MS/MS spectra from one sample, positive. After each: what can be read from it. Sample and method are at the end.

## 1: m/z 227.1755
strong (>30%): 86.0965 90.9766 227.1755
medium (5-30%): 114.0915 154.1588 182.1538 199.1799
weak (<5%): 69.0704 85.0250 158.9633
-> Likely formula C12H22N2O2 ([M+H]+, ion C12H23N2O2+). Estimated probability 0.76. Observed at 208 s.
Fragment ions: m/z 86.0965 C5H12N+; m/z 114.0915 C6H12NO+; m/z 154.1588 C10H20N+ (C2H3NO2 lost); m/z 182.1538 C11H20NO+ (CH3NO lost); m/z 199.1799 C11H23N2O+ (CO lost); m/z 227.1755 C12H23N2O2+ precursor
Candidates for C12H22N2O2 [M+H]+, with the chance of each: Cyclo(L-leucyl-leucyl), CC(C)CC1NC(=O)C(CC(C)C)NC1=O, p=0.44; Cyclo-(Leu-Ile), CCC(C)C1N=C(O)C(CC(C)C)N=C1O, p=0.10; cyclo(L-isoleucyl-isoleucyl), CCC(C)C1NC(=O)C(C(C)CC)NC1=O, p=0.06; something else, p=0.40

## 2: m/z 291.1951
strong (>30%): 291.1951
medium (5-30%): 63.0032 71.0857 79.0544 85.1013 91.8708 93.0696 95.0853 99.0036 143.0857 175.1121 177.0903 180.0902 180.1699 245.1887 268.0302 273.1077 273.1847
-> Likely formula C18H26O3 ([M+H]+, ion C18H27O3+). Estimated probability 0.80. Observed at 213 s.
Fragment ions: m/z 71.0857 C5H11+; m/z 79.0544 C6H7+; m/z 85.1013 C6H13+; m/z 93.0696 C7H9+; m/z 95.0853 C7H11+; m/z 143.0857 C11H11+; m/z 175.1121 C12H15O+; m/z 177.0903 C11H13O2+; m/z 273.1847 C18H25O2+ (H2O lost); m/z 291.1951 C18H27O3+ precursor
Candidates for C18H26O3 [M+H]+, with the chance of each: oxabolone, CC12CCC3C4CCC(=O)C(O)=C4CCC3C1CCC2O, p=0.23; 4-(4-octylphenyl)-4-oxobutanoic acid, CCCCCCCCc1ccc(C(=O)CCC(=O)O)cc1, p=0.04; something else, p=0.73

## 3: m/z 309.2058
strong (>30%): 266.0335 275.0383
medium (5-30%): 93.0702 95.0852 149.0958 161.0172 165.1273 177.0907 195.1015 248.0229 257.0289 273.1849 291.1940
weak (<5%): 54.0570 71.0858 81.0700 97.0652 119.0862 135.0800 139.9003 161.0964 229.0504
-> Best ion formula, uncertain: C18H29O4+. Much of the strong signal is not assigned to this ion. Observed at 214 s.

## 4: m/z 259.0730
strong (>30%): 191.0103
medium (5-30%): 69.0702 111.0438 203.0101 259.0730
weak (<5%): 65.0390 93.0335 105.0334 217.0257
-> Best ion formula, uncertain: C13H16KO3+. This ion alone may not settle the call. Estimated probability 0.72. Observed at 222 s.
Fragment ions: m/z 69.0702 C5H9+; m/z 111.0438 C6H7O2+; m/z 191.0103 C8H8KO3+ (C5H8 lost); m/z 203.0101 C9H8KO3+ (C4H8 lost); m/z 217.0257 C10H10KO3+ (C3H6 lost); m/z 259.0730 C13H16KO3+ precursor

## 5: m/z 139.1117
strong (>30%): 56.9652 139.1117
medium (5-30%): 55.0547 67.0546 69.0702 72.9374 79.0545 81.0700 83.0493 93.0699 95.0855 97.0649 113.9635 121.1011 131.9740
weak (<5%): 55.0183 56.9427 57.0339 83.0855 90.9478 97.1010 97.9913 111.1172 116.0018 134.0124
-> The ion is C9H15O+. Estimated probability 1.00. Observed at 223 s.
Fragment ions: m/z 55.0547 C4H7+ (C5H8O lost); m/z 67.0546 C5H7+ (C4H8O lost); m/z 69.0702 C5H9+ (C4H6O lost); m/z 79.0545 C6H7+ (C3H8O lost); m/z 81.0700 C6H9+ (C3H6O lost); m/z 83.0493 C5H7O+ (C4H8 lost); m/z 93.0699 C7H9+ (C2H6O lost); m/z 95.0855 C7H11+ (C2H4O lost); m/z 97.0649 C6H9O+ (C3H6 lost); m/z 121.1011 C9H13+ (H2O lost); m/z 139.1117 C9H15O+ precursor
Candidates, with the chance of each: Trans,cis-2,6-Nonadienal, CCC=CCCC=CC=O as [M+H]+, p=0.10; 4-Hydroxynonenal, CCCCCC(O)C=CC=O as [M+H-H2O]+, p=0.05; 2-prop-2-enylcyclohexan-1-one, C=CCC1CCCCC1=O as [M+H]+, p=0.03; something else, p=0.82

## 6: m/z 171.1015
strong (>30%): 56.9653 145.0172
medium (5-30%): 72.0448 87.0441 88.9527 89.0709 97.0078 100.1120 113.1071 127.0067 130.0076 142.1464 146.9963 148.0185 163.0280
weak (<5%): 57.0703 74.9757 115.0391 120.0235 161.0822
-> Best ion formula, uncertain: C9H15O3+. This spectrum alone may not be enough to confirm it. Much of the strong signal is not assigned to this ion. Observed at 238 s.

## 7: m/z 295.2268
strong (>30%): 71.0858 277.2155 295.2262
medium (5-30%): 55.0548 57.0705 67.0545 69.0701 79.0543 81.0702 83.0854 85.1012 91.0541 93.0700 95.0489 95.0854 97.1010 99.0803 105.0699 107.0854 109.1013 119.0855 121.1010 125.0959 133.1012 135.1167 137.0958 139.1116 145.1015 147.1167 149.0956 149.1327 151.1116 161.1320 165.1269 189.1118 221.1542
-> Likely formula C18H30O3 ([M+H]+, ion C18H31O3+). Estimated probability 0.95. Observed at 245 s.
Fragment ions: m/z 55.0548 C4H7+; m/z 57.0705 C4H9+; m/z 67.0545 C5H7+; m/z 69.0701 C5H9+; m/z 71.0858 C5H11+; m/z 79.0543 C6H7+; m/z 81.0702 C6H9+; m/z 83.0854 C6H11+; m/z 85.1012 C6H13+; m/z 91.0541 C7H7+; m/z 93.0700 C7H9+; m/z 95.0489 C6H7O+; m/z 95.0854 C7H11+; m/z 97.1010 C7H13+; m/z 99.0803 C6H11O+; m/z 105.0699 C8H9+; m/z 107.0854 C8H11+; m/z 109.1013 C8H13+; m/z 119.0855 C9H11+; m/z 121.1010 C9H13+; m/z 125.0959 C8H13O+; m/z 133.1012 C10H13+; m/z 135.1167 C10H15+; m/z 137.0958 C9H13O+; m/z 139.1116 C9H15O+; m/z 145.1015 C11H13+; m/z 147.1167 C11H15+; m/z 149.0956 C10H13O+; m/z 149.1327 C11H17+; m/z 151.1116 C10H15O+; m/z 161.1320 C12H17+; m/z 165.1269 C11H17O+; m/z 221.1542 C14H21O2+ (C4H10O lost); m/z 277.2155 C18H29O2+ (H2O lost); m/z 295.2262 C18H31O3+ precursor

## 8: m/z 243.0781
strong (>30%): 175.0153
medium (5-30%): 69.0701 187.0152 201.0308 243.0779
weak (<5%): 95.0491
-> Likely formula C11H15O4P ([M+H]+, ion C11H16O4P+). Estimated probability 0.78. Observed at 254 s.
Fragment ions: m/z 69.0701 C5H9+; m/z 175.0153 C6H8O4P+ (C5H8 lost); m/z 187.0152 C7H8O4P+ (C4H8 lost); m/z 201.0308 C8H10O4P+ (C3H6 lost); m/z 243.0779 C11H16O4P+ precursor
Candidates for C11H15O4P [M+H]+, with the chance of each: CC1(C)COP(=O)(Oc2ccccc2)OC1, p=0.49; CC1(C)CCOP(=O)(Oc2ccccc2)O1, p=0.08; CC1CC(C)OP(=O)(Oc2ccccc2)O1, p=0.03; something else, p=0.40

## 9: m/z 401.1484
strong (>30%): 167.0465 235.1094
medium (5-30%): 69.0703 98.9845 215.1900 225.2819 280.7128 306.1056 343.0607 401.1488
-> [M+H]+ of C15H30O8P2; a weak lead is CC1(C)COP(=O)(OCC(C)(C)COP2(=O)OCC(C)(C)CO2)OC1 or something close to it. Estimated probability 0.51. Observed at 257 s.
Fragment ions: m/z 69.0703 C5H9+; m/z 98.9845 H4O4P+; m/z 167.0465 C5H12O4P+; m/z 235.1094 C10H20O4P+; m/z 401.1488 C15H31O8P2+ precursor
Candidates for C15H30O8P2 [M+H]+, with the chance of each: CC1(C)COP(=O)(OCC(C)(C)COP2(=O)OCC(C)(C)CO2)OC1, p=0.37; CC1(C)COP(=O)(OCCCCCOP2(=O)OCC(C)(C)CO2)OC1 (in silico), p=0.05; something else, p=0.58

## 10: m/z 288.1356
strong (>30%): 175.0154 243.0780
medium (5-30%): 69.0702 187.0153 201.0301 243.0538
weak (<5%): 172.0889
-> Formula candidates: C13H23NO4P+ (85% of fragment height). Neutral losses: C2H7N to 243.0780. By mass alone: 69.0702 C5H9+. Observed at 258 s.

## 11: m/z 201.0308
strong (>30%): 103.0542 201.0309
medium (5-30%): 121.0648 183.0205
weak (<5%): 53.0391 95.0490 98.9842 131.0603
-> Formula candidates: C8H10O4P+ (84% of fragment height). Top candidate: [M+H]+ of C8H9O4P. Under C8H10O4P+: assigned ions: 183.0205 C8H8O3P+, 121.0648 C8H9O+, 103.0542 C8H7+, 98.9842 H4O4P+, 95.0490 C6H7O+. Neutral losses: H2O to 183.0205, HPO3 to 121.0648, H3PO4 to 103.0542. Observed at 258 s.

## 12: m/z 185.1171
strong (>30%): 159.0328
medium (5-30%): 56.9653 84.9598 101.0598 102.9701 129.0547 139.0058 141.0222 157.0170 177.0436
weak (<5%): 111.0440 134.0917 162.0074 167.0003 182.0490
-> Best ion formula, uncertain: C10H17O3+. This ion alone may not settle the call. Much of the strong signal is not assigned to this ion. Observed at 259 s.

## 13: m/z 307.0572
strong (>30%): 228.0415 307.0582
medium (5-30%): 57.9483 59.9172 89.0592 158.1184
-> Likely formula C16H12O5 ([M+Na]+, ion C16H12NaO5+). Class: Benzene and substituted derivatives. This ion alone may not settle the call. Estimated probability 0.88. Observed at 265 s.
Fragment ions: m/z 228.0415 C13H8O4+•; m/z 307.0582 C16H12NaO5+ precursor

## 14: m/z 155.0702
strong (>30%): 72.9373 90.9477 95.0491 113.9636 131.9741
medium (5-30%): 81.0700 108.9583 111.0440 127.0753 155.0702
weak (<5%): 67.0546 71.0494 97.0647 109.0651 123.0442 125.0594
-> The ion is C8H11O3+. Much of the strong signal is not assigned to this ion. Observed at 282 s.

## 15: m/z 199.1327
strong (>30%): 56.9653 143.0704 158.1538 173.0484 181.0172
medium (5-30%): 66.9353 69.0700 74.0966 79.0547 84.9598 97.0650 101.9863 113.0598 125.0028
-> Best ion formula, uncertain: C11H19O3+. Observed at 284 s.

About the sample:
Source given for the study: environmental samples
Instrument: Q Exactive
Run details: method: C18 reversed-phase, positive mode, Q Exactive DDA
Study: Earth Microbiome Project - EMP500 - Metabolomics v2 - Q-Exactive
